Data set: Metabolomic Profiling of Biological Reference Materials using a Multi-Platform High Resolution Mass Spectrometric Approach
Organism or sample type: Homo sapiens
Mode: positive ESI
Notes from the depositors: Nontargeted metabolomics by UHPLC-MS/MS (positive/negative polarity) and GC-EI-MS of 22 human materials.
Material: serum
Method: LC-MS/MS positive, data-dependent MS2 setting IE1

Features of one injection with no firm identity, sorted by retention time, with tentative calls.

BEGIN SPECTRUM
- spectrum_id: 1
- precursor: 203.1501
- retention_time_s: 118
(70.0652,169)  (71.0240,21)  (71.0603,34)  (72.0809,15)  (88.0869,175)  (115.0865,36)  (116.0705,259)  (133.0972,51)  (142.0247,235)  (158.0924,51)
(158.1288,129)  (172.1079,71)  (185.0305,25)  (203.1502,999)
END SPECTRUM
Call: [M+H]+ of C8H18N4O2; probably Symmetric dimethylarginine, CN=C(NC)NCCCC(N)C(=O)O or a near isomer. Likely class: Carboxylic acids and derivatives.
Fragment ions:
  203.1502 C8H19N4O2+ (precursor)
  172.1079 C7H14N3O2+ (loss of CH5N)
  158.1288 C7H16N3O+ (loss of CH3NO)
  158.0924 C6H12N3O2+ (loss of C2H7N)
  133.0972 C5H13N2O2+ (loss of C3H6N2)
  116.0705 C5H10NO2+ (loss of C3H9N3)
  115.0865 C5H11N2O+ (loss of C3H8N2O)
  88.0869 C3H10N3+
  72.0809 C4H10N+
  71.0603 C3H7N2+
  71.0240 C2H3N2O+
  70.0652 C4H8N+
Structure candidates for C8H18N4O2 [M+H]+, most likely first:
  37% Symmetric dimethylarginine, CN=C(NC)NCCCC(N)C(=O)O
  8% CN(C)C(N)=NC(CCCN)C(=O)O
  55% something else

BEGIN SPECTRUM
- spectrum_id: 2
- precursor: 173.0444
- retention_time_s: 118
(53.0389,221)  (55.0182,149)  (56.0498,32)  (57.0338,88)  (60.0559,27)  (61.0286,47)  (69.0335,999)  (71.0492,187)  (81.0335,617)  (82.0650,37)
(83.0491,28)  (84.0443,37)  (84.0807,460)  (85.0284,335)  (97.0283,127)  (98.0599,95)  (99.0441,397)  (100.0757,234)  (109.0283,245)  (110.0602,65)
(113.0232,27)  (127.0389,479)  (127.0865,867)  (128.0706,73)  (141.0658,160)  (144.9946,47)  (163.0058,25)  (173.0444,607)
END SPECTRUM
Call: Neutral losses: CH2O2 to 127.0389, CH2O2 + H2O to 109.0283, C2H2O3 to 99.0441. Fragments with one fitting formula: 127.0389 C6H7O3+, 110.0602 C6H8NO+, 109.0283 C6H5O2+, 99.0441 C5H7O2+, 97.0283 C5H5O2+, 85.0284 C4H5O2+, 81.0335 C5H5O+, 71.0492 C4H7O+, 69.0335 C4H5O+, 57.0338 C3H5O+, 55.0182 C3H3O+, 53.0389 C4H5+. Formula: undetermined. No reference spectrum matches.

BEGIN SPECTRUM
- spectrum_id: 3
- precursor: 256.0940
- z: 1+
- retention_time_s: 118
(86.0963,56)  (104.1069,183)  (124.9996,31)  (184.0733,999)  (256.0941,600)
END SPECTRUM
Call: Best ion formula, uncertain: C8H19NO6P+.
Fragment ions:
  256.0941 C8H19NO6P+ (precursor)
  184.0733 C5H15NO4P+ (loss of C3H4O2)
  104.1069 C5H14NO+
  86.0963 C5H12N+
Structure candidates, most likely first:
  11% C[N+](C)(C)CCOP(=O)([O-])OCC(=O)CO as [M+H]+ (in silico)
  3% C[N+](C)(C)CCOP(=O)(O)OCCOC=O as [M+H]+
  86% something else

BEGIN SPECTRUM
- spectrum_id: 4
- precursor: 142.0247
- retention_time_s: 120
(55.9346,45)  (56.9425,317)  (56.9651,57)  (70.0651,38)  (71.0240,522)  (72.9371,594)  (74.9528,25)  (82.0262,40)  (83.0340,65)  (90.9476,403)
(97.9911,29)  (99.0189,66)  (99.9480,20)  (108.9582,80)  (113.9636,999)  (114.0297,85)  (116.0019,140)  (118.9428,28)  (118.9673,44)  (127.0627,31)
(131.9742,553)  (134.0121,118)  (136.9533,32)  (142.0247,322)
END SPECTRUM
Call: Reads as inorganic or metal-containing ion.

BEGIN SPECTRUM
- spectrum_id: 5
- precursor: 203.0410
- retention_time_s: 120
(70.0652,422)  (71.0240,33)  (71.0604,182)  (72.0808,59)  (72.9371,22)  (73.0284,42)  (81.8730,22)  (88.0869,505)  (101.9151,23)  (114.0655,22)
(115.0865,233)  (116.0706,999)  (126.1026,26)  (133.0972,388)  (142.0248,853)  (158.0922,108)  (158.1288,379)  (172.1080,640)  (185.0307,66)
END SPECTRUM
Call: Ion formula C5H7N4O5+; adduct and structure open. Another ion of the same compound would help confirm this.

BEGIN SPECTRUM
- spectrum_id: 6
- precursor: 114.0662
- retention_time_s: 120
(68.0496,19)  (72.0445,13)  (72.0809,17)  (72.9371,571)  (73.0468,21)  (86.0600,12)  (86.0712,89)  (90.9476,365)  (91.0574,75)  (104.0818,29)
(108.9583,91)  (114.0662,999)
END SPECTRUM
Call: Ion formula C4H8N3O+; adduct and structure open. This scan alone may not settle the call.

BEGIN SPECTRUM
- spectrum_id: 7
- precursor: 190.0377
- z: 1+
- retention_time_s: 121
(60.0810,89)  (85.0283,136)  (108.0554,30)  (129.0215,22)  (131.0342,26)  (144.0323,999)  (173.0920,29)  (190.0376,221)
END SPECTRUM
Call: Neutral losses: CH2O2 to 144.0323. Tentative formulas, best first: C6H9ClN3O2+, score 0.52. Top candidate: [M+H]+ of C6H8ClN3O2. Under C6H9ClN3O2+: assigned ions: 144.0323 C5H7ClN3+, 85.0283 C4H5O2+. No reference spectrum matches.

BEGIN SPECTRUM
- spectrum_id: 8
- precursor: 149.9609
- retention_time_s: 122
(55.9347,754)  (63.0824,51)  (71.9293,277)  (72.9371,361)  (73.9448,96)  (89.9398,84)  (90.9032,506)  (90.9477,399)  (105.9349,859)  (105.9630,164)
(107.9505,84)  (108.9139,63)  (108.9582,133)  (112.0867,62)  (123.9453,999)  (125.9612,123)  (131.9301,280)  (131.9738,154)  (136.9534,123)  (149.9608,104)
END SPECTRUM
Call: Reads as inorganic or metal-containing ion.

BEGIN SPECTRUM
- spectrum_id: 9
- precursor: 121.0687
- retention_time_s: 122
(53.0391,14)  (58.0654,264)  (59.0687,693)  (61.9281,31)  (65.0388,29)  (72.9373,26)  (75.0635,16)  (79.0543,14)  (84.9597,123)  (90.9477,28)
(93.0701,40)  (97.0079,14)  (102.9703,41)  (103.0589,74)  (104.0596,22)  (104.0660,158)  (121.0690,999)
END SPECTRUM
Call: Ion formula C4H10NO3+; adduct and structure open. The selected precursor is its M+1 isotope peak.

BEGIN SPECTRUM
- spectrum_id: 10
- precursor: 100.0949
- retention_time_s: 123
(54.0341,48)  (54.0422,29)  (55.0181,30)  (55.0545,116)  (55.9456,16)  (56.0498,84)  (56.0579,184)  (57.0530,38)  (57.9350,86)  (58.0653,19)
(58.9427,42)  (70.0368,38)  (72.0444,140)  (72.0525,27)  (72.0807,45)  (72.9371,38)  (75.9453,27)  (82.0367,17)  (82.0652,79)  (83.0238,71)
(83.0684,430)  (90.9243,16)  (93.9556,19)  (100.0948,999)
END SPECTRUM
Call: Ion formula C5H11N2+; adduct and structure open. The selected precursor is its M+1 isotope peak.

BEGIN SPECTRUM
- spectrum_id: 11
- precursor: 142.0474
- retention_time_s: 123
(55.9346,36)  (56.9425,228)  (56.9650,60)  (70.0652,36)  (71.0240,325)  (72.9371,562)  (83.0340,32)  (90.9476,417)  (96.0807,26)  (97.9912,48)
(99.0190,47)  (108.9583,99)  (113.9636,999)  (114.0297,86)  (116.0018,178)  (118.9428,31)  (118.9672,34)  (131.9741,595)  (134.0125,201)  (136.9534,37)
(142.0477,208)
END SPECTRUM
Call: Ion formula C4H9NNaO3+; adduct and structure open. Another ion of the same compound would help confirm this. Much of the strong signal is not assigned to this ion.

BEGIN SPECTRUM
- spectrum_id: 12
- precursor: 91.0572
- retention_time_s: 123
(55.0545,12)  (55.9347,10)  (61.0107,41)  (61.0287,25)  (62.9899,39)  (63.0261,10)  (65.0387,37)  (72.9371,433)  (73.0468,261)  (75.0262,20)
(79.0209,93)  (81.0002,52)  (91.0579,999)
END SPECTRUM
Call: Neutral losses: H2O to 73.0468. Formula: undetermined. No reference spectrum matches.

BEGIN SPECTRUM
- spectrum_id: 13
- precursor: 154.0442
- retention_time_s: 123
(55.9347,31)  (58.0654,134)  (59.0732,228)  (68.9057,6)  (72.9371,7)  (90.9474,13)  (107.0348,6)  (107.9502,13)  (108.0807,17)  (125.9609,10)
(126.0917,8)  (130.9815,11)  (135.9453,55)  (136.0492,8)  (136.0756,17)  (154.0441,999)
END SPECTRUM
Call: Formula: undetermined. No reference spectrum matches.

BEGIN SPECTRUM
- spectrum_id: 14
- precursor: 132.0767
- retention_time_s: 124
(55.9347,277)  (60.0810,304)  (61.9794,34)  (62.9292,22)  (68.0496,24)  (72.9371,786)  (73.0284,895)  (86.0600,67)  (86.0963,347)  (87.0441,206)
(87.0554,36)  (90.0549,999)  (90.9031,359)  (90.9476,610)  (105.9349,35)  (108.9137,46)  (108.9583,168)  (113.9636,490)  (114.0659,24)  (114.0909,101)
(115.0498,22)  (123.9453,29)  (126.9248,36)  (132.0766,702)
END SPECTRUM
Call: Likely Creatine, CN(CC(=O)O)C(=N)N (C4H9N3O2, [M+H]+).

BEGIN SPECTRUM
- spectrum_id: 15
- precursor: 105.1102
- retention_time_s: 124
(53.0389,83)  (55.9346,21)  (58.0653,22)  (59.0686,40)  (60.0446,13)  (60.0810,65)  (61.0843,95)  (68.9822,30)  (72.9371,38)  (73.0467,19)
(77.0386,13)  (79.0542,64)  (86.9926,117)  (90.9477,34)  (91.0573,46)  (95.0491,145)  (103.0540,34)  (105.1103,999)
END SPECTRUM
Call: Best ion formula, uncertain: C5H14NO+. The selected precursor is its M+1 isotope peak.

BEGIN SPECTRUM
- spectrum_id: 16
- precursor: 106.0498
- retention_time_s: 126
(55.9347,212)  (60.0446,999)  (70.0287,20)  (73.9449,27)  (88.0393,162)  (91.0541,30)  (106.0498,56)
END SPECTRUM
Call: Likely SERINE, NC(CO)C(=O)O (C3H7NO3, [M+H]+). Likely class: Carboxylic acids and derivatives.
Fragment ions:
  106.0498 C3H8NO3+ (precursor)
  88.0393 C3H6NO2+ (loss of H2O)
  60.0446 C2H6NO+ (loss of CH2O2)
Structure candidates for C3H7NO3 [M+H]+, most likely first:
  80% SERINE, NC(CO)C(=O)O
  20% something else

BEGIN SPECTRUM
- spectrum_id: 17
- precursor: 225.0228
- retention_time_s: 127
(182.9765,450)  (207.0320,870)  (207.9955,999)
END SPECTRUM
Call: Best ion formula, uncertain: C5H6N4NaO5+.
Fragment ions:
  207.9955 C5H3N3NaO5+ (loss of NH3)

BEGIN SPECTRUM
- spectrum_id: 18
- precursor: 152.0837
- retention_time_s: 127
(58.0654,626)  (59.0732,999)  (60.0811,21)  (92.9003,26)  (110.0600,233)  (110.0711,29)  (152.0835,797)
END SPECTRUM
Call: Fragments with one fitting formula: 110.0600 C6H8NO+, 58.0654 C3H8N+. Formula: undetermined. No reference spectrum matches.

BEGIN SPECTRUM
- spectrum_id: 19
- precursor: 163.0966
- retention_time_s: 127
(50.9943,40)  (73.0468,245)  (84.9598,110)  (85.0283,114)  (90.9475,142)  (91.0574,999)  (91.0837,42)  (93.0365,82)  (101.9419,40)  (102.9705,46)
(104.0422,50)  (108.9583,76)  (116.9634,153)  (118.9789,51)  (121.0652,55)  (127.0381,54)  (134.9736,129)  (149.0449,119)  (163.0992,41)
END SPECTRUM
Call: Formula: undetermined. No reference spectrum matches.
